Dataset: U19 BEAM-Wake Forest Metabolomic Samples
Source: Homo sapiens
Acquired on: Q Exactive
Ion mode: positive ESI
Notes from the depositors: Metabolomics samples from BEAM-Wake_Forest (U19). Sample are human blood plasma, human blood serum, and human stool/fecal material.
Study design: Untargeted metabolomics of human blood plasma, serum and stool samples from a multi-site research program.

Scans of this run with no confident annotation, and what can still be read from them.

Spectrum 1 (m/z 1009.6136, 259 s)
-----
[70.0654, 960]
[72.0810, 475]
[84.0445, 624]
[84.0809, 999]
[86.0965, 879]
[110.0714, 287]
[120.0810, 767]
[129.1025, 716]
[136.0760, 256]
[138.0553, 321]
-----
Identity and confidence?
Low-mass fragments fit 138.0553 C7H8NO2+, 129.1025 C6H13N2O+, 120.0810 C8H10N+, 86.0965 C5H12N+, 84.0809 C5H10N+, 84.0445 C4H6NO+, 72.0810 C4H10N+, 70.0654 C4H8N+. Possible markers: 120.0810 (phenylalanine immonium), 86.0965 (leucine or isoleucine immonium), 84.0809 (lysine or pipecolate immonium).

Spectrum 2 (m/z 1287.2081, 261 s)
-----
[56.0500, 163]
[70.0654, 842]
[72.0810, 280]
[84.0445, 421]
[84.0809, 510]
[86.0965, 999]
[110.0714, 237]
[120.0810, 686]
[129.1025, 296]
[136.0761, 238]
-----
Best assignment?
Low-mass fragments fit 136.0761 C8H10NO+, 129.1025 C6H13N2O+, 120.0810 C8H10N+, 86.0965 C5H12N+, 84.0809 C5H10N+, 84.0445 C4H6NO+, 72.0810 C4H10N+, 70.0654 C4H8N+. Possible markers: 136.0761 (tyrosine immonium), 120.0810 (phenylalanine immonium), 86.0965 (leucine or isoleucine immonium).

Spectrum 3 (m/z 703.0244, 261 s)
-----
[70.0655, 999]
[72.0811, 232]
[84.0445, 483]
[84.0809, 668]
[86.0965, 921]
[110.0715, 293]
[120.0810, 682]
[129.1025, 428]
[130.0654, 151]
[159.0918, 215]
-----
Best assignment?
Low-mass fragments fit 129.1025 C6H13N2O+, 120.0810 C8H10N+, 110.0715 C5H8N3+, 86.0965 C5H12N+, 84.0809 C5H10N+, 84.0445 C4H6NO+, 72.0811 C4H10N+, 70.0655 C4H8N+. Possible markers: 120.0810 (phenylalanine immonium), 110.0715 (histidine immonium), 84.0809 (lysine or pipecolate immonium).

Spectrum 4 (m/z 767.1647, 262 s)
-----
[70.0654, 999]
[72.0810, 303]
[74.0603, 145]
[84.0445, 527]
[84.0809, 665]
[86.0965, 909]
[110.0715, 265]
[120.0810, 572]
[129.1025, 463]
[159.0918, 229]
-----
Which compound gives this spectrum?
Low-mass fragments fit 129.1025 C6H13N2O+, 120.0810 C8H10N+, 110.0715 C5H8N3+, 86.0965 C5H12N+, 84.0809 C5H10N+, 84.0445 C4H6NO+, 72.0810 C4H10N+, 70.0654 C4H8N+. Possible markers: 120.0810 (phenylalanine immonium), 110.0715 (histidine immonium), 86.0965 (leucine or isoleucine immonium).

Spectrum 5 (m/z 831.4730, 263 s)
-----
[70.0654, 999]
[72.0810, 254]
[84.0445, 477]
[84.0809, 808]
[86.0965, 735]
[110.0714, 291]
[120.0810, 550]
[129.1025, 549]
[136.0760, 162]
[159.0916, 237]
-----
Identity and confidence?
Low-mass fragments fit 129.1025 C6H13N2O+, 120.0810 C8H10N+, 110.0714 C5H8N3+, 86.0965 C5H12N+, 84.0809 C5H10N+, 84.0445 C4H6NO+, 72.0810 C4H10N+, 70.0654 C4H8N+. Possible markers: 120.0810 (phenylalanine immonium), 110.0714 (histidine immonium), 86.0965 (leucine or isoleucine immonium).

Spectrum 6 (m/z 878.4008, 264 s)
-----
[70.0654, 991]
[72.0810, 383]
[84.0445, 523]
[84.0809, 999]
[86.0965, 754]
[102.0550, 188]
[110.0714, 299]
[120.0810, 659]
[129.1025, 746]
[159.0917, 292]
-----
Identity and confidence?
Low-mass fragments fit 129.1025 C6H13N2O+, 120.0810 C8H10N+, 110.0714 C5H8N3+, 86.0965 C5H12N+, 84.0809 C5H10N+, 84.0445 C4H6NO+, 72.0810 C4H10N+, 70.0654 C4H8N+. Possible markers: 120.0810 (phenylalanine immonium), 110.0714 (histidine immonium), 86.0965 (leucine or isoleucine immonium).

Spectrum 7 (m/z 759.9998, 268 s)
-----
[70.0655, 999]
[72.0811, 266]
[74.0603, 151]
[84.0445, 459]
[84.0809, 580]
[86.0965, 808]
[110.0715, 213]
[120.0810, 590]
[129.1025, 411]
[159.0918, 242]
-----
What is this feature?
Low-mass fragments fit 159.0918 C10H11N2+, 129.1025 C6H13N2O+, 120.0810 C8H10N+, 86.0965 C5H12N+, 84.0809 C5H10N+, 84.0445 C4H6NO+, 72.0811 C4H10N+, 70.0655 C4H8N+. Possible markers: 159.0918 (tryptophan immonium), 120.0810 (phenylalanine immonium), 84.0809 (lysine or pipecolate immonium).

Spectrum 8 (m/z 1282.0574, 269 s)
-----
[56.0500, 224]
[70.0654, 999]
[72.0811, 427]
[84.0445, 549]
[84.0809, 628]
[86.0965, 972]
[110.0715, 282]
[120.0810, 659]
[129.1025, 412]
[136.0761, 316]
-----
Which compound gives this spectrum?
Low-mass fragments fit 136.0761 C8H10NO+, 129.1025 C6H13N2O+, 120.0810 C8H10N+, 86.0965 C5H12N+, 84.0809 C5H10N+, 84.0445 C4H6NO+, 72.0811 C4H10N+, 70.0654 C4H8N+. Possible markers: 136.0761 (tyrosine immonium), 120.0810 (phenylalanine immonium), 86.0965 (leucine or isoleucine immonium).

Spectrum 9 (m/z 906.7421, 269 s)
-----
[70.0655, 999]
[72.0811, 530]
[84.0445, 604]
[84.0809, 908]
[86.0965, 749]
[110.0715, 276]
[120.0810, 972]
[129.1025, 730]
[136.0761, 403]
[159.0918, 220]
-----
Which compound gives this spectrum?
Low-mass fragments fit 136.0761 C8H10NO+, 129.1025 C6H13N2O+, 120.0810 C8H10N+, 86.0965 C5H12N+, 84.0809 C5H10N+, 84.0445 C4H6NO+, 72.0811 C4H10N+, 70.0655 C4H8N+. Possible markers: 136.0761 (tyrosine immonium), 120.0810 (phenylalanine immonium), 86.0965 (leucine or isoleucine immonium).

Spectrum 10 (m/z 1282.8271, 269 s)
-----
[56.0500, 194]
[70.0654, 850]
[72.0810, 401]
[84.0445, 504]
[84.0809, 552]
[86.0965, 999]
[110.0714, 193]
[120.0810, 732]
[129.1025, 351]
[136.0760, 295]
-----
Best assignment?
Low-mass fragments fit 136.0760 C8H10NO+, 129.1025 C6H13N2O+, 120.0810 C8H10N+, 86.0965 C5H12N+, 84.0809 C5H10N+, 84.0445 C4H6NO+, 72.0810 C4H10N+, 70.0654 C4H8N+. Possible markers: 136.0760 (tyrosine immonium), 120.0810 (phenylalanine immonium), 86.0965 (leucine or isoleucine immonium).

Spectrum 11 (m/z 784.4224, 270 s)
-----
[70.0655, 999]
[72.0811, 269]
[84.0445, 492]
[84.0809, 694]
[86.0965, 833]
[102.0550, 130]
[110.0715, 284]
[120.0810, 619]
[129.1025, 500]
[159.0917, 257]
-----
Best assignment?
Low-mass fragments fit 129.1025 C6H13N2O+, 120.0810 C8H10N+, 110.0715 C5H8N3+, 86.0965 C5H12N+, 84.0809 C5H10N+, 84.0445 C4H6NO+, 72.0811 C4H10N+, 70.0655 C4H8N+. Possible markers: 120.0810 (phenylalanine immonium), 110.0715 (histidine immonium), 84.0809 (lysine or pipecolate immonium).

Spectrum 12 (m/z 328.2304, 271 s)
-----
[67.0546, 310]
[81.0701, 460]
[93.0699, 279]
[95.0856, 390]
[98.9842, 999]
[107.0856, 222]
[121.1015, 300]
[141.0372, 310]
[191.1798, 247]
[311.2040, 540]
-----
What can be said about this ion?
Precursor loses NH3 to 311.2040. Low-mass fragments fit 121.1015 C9H13+, 107.0856 C8H11+, 95.0856 C7H11+, 93.0699 C7H9+, 81.0701 C6H9+, 67.0546 C5H7+.

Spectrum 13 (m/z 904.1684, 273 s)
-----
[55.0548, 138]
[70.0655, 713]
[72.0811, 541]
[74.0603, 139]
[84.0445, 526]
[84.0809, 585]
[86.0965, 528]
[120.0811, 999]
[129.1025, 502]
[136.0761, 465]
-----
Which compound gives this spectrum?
Low-mass fragments fit 136.0761 C8H10NO+, 129.1025 C6H13N2O+, 120.0811 C8H10N+, 86.0965 C5H12N+, 84.0809 C5H10N+, 84.0445 C4H6NO+, 72.0811 C4H10N+, 70.0655 C4H8N+. Possible markers: 136.0761 (tyrosine immonium), 120.0811 (phenylalanine immonium), 86.0965 (leucine or isoleucine immonium).

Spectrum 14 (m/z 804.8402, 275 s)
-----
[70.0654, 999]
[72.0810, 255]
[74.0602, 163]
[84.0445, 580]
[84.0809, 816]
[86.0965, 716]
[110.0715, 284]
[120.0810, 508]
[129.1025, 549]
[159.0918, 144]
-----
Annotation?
Low-mass fragments fit 129.1025 C6H13N2O+, 120.0810 C8H10N+, 110.0715 C5H8N3+, 86.0965 C5H12N+, 84.0809 C5H10N+, 84.0445 C4H6NO+, 72.0810 C4H10N+, 70.0654 C4H8N+. Possible markers: 120.0810 (phenylalanine immonium), 110.0715 (histidine immonium), 84.0809 (lysine or pipecolate immonium).

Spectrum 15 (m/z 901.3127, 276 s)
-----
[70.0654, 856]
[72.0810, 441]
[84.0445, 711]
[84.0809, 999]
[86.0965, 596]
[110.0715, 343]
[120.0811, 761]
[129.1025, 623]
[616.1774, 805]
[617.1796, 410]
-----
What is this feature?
Low-mass fragments fit 129.1025 C6H13N2O+, 120.0811 C8H10N+, 110.0715 C5H8N3+, 86.0965 C5H12N+, 84.0809 C5H10N+, 84.0445 C4H6NO+, 72.0810 C4H10N+, 70.0654 C4H8N+. Possible markers: 120.0811 (phenylalanine immonium), 110.0715 (histidine immonium), 86.0965 (leucine or isoleucine immonium).

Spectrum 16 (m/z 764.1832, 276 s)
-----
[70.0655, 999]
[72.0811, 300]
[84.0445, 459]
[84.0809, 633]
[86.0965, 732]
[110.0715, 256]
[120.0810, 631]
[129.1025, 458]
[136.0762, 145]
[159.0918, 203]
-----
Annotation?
Low-mass fragments fit 129.1025 C6H13N2O+, 120.0810 C8H10N+, 110.0715 C5H8N3+, 86.0965 C5H12N+, 84.0809 C5H10N+, 84.0445 C4H6NO+, 72.0811 C4H10N+, 70.0655 C4H8N+. Possible markers: 120.0810 (phenylalanine immonium), 110.0715 (histidine immonium), 86.0965 (leucine or isoleucine immonium).

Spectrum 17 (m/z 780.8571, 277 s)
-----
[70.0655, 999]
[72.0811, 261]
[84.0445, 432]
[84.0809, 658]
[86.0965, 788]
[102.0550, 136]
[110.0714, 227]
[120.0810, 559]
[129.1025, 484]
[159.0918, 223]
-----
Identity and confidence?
Low-mass fragments fit 129.1025 C6H13N2O+, 120.0810 C8H10N+, 110.0714 C5H8N3+, 86.0965 C5H12N+, 84.0809 C5H10N+, 84.0445 C4H6NO+, 72.0811 C4H10N+, 70.0655 C4H8N+. Possible markers: 120.0810 (phenylalanine immonium), 110.0714 (histidine immonium), 84.0809 (lysine or pipecolate immonium).

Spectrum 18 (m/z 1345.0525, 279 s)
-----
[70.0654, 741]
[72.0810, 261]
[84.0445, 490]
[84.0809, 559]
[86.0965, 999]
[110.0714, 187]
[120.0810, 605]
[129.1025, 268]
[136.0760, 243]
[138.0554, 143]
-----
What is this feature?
Low-mass fragments fit 136.0760 C8H10NO+, 129.1025 C6H13N2O+, 120.0810 C8H10N+, 86.0965 C5H12N+, 84.0809 C5H10N+, 84.0445 C4H6NO+, 72.0810 C4H10N+, 70.0654 C4H8N+. Possible markers: 136.0760 (tyrosine immonium), 120.0810 (phenylalanine immonium), 86.0965 (leucine or isoleucine immonium).

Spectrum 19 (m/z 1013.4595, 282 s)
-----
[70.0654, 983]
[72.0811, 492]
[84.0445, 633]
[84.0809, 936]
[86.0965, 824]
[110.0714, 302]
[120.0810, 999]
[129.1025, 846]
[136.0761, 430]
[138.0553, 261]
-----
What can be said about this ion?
Low-mass fragments fit 136.0761 C8H10NO+, 129.1025 C6H13N2O+, 120.0810 C8H10N+, 86.0965 C5H12N+, 84.0809 C5H10N+, 84.0445 C4H6NO+, 72.0811 C4H10N+, 70.0654 C4H8N+. Possible markers: 136.0761 (tyrosine immonium), 120.0810 (phenylalanine immonium), 86.0965 (leucine or isoleucine immonium).

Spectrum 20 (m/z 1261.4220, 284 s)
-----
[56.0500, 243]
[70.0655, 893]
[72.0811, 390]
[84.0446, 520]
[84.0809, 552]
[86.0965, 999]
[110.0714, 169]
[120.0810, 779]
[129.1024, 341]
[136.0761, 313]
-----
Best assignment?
Low-mass fragments fit 136.0761 C8H10NO+, 129.1024 C6H13N2O+, 120.0810 C8H10N+, 86.0965 C5H12N+, 84.0809 C5H10N+, 84.0446 C4H6NO+, 72.0811 C4H10N+, 70.0655 C4H8N+. Possible markers: 136.0761 (tyrosine immonium), 120.0810 (phenylalanine immonium), 86.0965 (leucine or isoleucine immonium).

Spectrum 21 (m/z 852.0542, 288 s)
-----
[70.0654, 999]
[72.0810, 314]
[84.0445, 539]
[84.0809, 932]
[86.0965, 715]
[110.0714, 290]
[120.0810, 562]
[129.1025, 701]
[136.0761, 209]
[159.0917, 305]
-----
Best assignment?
Low-mass fragments fit 159.0917 C10H11N2+, 129.1025 C6H13N2O+, 120.0810 C8H10N+, 86.0965 C5H12N+, 84.0809 C5H10N+, 84.0445 C4H6NO+, 72.0810 C4H10N+, 70.0654 C4H8N+. Possible markers: 159.0917 (tryptophan immonium), 120.0810 (phenylalanine immonium), 86.0965 (leucine or isoleucine immonium).

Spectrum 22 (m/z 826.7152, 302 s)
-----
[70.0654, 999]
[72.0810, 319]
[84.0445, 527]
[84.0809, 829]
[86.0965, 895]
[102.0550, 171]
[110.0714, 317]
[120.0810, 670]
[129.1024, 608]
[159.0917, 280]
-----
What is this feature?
Low-mass fragments fit 129.1024 C6H13N2O+, 120.0810 C8H10N+, 110.0714 C5H8N3+, 86.0965 C5H12N+, 84.0809 C5H10N+, 84.0445 C4H6NO+, 72.0810 C4H10N+, 70.0654 C4H8N+. Possible markers: 120.0810 (phenylalanine immonium), 110.0714 (histidine immonium), 84.0809 (lysine or pipecolate immonium).

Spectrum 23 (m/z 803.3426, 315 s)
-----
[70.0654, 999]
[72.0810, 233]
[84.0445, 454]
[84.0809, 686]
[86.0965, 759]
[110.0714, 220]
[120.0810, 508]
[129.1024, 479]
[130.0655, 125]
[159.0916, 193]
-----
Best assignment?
Low-mass fragments fit 129.1024 C6H13N2O+, 120.0810 C8H10N+, 110.0714 C5H8N3+, 86.0965 C5H12N+, 84.0809 C5H10N+, 84.0445 C4H6NO+, 72.0810 C4H10N+, 70.0654 C4H8N+. Possible markers: 120.0810 (phenylalanine immonium), 110.0714 (histidine immonium), 84.0809 (lysine or pipecolate immonium).

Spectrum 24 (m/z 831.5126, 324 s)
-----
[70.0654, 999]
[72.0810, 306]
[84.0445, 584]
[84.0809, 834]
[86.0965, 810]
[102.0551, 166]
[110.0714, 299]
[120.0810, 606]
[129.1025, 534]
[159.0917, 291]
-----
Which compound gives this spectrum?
Low-mass fragments fit 129.1025 C6H13N2O+, 120.0810 C8H10N+, 110.0714 C5H8N3+, 86.0965 C5H12N+, 84.0809 C5H10N+, 84.0445 C4H6NO+, 72.0810 C4H10N+, 70.0654 C4H8N+. Possible markers: 120.0810 (phenylalanine immonium), 110.0714 (histidine immonium), 84.0809 (lysine or pipecolate immonium).

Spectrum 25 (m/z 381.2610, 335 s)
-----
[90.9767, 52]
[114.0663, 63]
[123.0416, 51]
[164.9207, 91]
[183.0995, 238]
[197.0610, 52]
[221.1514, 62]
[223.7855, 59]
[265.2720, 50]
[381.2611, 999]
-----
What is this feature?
Best ion formula, uncertain: C20H38NaO5+. This ion alone may not settle the call.

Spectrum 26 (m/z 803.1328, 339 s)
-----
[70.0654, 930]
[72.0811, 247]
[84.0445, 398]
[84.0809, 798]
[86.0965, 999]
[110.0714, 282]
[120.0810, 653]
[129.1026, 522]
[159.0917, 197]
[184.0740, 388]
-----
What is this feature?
Low-mass fragments fit 129.1026 C6H13N2O+, 120.0810 C8H10N+, 110.0714 C5H8N3+, 86.0965 C5H12N+, 84.0809 C5H10N+, 84.0445 C4H6NO+, 72.0811 C4H10N+, 70.0654 C4H8N+. Possible markers: 120.0810 (phenylalanine immonium), 110.0714 (histidine immonium), 84.0809 (lysine or pipecolate immonium).

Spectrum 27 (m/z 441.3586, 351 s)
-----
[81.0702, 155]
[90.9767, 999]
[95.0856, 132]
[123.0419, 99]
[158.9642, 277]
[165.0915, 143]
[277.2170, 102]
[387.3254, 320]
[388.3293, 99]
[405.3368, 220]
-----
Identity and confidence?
Precursor loses 2 H2O to 405.3368. Low-mass fragments fit 165.0915 C10H13O2+, 95.0856 C7H11+, 81.0702 C6H9+.

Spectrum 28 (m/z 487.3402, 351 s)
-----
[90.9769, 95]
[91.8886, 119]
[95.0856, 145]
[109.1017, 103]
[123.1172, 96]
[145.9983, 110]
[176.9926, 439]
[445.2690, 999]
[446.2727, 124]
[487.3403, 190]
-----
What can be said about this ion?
Low-mass fragments fit 123.1172 C9H15+, 109.1017 C8H13+, 95.0856 C7H11+.

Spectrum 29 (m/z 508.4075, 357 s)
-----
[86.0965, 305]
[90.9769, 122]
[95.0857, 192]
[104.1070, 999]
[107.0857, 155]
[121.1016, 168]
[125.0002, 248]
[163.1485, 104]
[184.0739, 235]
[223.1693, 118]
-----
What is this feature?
Low-mass fragments fit 163.1485 C12H19+, 121.1016 C9H13+, 107.0857 C8H11+, 104.1070 C5H14NO+, 95.0857 C7H11+, 86.0965 C5H12N+. Possible markers: 104.1070 (choline).

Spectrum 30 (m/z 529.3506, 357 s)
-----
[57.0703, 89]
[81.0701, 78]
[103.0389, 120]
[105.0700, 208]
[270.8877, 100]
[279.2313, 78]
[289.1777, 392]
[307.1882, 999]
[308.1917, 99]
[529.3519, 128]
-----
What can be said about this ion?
Best ion formula, uncertain: C30H50NaO6+.

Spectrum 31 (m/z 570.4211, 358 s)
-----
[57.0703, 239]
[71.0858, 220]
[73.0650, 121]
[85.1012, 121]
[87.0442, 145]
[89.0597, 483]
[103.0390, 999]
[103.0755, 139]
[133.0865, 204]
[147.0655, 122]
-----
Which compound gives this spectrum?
[M+NH4]+ of C28H56O10; a weak lead is CCCCCCCCCCCCOCCOCCOCCOCCOCCOCCOCCOCC(=O)O or something close to it. Likely class: Carboxylic acids and derivatives.
Ranked candidates for C28H56O10 [M+NH4]+: 0.53 CCCCCCCCCCCCOCCOCCOCCOCCOCCOCCOCCOCC(=O)O; 0.47 other

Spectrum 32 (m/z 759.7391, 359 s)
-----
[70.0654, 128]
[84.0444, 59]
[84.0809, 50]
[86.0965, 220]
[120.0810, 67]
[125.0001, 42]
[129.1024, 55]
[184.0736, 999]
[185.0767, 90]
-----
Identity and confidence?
Low-mass fragments fit 129.1024 C6H13N2O+, 120.0810 C8H10N+, 86.0965 C5H12N+, 84.0809 C5H10N+, 84.0444 C4H6NO+, 70.0654 C4H8N+.

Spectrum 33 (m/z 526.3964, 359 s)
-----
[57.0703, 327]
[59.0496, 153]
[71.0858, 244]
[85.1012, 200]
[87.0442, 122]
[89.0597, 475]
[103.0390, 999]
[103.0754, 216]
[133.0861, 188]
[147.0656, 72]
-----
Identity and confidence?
Main product ions: 103.0390 C4H7O3+, 89.0597 C4H9O2+, 71.0858 C5H11+, 57.0703 C4H9+. [M+NH4]+ of C26H52O9; a weak lead is CCCCCCCCCCCCOCCOCCOCCOCCOCCOCCOCC(=O)O or something close to it. Likely class: Carboxylic acids and derivatives.
Ranked candidates for C26H52O9 [M+NH4]+: 0.61 CCCCCCCCCCCCOCCOCCOCCOCCOCCOCCOCC(=O)O; 0.05 CCCCCCCCOCCOCCOCCOCCOCCOCCOCC(=O)OC(C)(C)C; 0.34 other

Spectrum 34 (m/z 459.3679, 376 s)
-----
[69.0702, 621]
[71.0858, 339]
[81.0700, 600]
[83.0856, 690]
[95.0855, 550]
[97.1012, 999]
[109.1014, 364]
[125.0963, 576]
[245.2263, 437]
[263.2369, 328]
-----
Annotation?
Fragment formulas: 97.1012 C7H13+, 83.0856 C6H11+, 81.0700 C6H9+, 69.0702 C5H9+. Best ion formula, uncertain: C26H51O6+.
